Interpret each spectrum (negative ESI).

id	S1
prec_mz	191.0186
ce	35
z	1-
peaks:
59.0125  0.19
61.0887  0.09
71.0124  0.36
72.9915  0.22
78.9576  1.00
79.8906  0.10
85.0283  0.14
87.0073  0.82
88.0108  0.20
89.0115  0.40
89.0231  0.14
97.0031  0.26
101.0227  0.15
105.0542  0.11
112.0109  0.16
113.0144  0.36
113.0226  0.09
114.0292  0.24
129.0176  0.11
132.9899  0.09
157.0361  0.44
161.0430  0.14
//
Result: Composition C6H7O7-; not identified further. A better scan would help confirm this. Some main peaks are unassigned, so the spectrum may be mixed. RT 7.0 min.

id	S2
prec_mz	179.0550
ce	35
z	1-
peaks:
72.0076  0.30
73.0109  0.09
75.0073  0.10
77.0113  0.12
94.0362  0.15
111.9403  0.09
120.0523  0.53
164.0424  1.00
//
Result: Composition C6H11O6-; not identified further. A better scan would help confirm this. Some main peaks are unassigned, so the spectrum may be mixed. RT 5.8 min.

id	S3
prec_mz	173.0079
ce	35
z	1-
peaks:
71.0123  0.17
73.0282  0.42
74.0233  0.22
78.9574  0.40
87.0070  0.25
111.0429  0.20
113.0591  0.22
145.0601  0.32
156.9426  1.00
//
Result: Composition C6H5O6-; not identified further. A better scan would help confirm this. Some main peaks are unassigned, so the spectrum may be mixed. The spectrum may be mixed. RT 6.2 min.

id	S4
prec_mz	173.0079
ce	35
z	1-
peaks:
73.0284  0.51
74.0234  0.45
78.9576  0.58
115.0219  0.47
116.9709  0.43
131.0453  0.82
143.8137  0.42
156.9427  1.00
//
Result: Composition C6H5O6-; not identified further. A better scan would help confirm this. Some main peaks are unassigned, so the spectrum may be mixed. RT 6.6 min.

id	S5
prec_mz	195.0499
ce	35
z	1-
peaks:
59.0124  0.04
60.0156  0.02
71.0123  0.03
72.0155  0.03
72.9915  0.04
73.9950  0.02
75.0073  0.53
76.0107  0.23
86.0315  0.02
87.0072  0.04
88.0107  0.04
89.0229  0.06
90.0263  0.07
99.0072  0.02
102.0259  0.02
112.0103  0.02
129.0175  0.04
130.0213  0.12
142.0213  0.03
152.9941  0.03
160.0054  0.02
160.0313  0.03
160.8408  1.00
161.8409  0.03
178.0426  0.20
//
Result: Composition C6H11O7-; not identified further. Some main peaks are unassigned, so the spectrum may be mixed. RT 6.9 min.

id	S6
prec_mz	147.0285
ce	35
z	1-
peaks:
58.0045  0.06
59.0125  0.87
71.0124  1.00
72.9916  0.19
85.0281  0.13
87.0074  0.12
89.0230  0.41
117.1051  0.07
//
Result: Ion formula probably C5H7O5-. RT 6.8 min.

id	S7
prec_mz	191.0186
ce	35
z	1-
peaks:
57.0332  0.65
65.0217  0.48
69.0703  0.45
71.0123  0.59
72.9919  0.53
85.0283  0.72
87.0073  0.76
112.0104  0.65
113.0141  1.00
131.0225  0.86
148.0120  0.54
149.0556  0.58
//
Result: Ion formula probably C6H7O7-. A better scan would help confirm this. Some main peaks are unassigned, so the spectrum may be mixed. RT 5.1 min.

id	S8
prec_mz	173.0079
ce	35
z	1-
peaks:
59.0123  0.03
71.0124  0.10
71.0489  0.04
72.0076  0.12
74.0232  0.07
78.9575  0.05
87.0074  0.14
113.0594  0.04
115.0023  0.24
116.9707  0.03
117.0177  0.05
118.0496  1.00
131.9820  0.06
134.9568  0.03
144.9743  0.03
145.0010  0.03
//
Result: Composition C6H5O6-; not identified further. A better scan would help confirm this. Some main peaks are unassigned, so the spectrum may be mixed. RT 7.0 min.

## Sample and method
Species: Mus musculus
Mass spectrometer: Thermo Q Exactive Orbitrap
Preparation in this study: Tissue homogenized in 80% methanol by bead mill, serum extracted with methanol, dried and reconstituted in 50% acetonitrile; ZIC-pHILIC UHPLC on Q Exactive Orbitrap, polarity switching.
Run details: genotype: Akita diabetic dam; time: embryonic day 18; material: fetal brain; treatment: 13C-glucose infusion of dam for 3 hours; health: diabetic pregnancy (hyperglycemic)
Dataset: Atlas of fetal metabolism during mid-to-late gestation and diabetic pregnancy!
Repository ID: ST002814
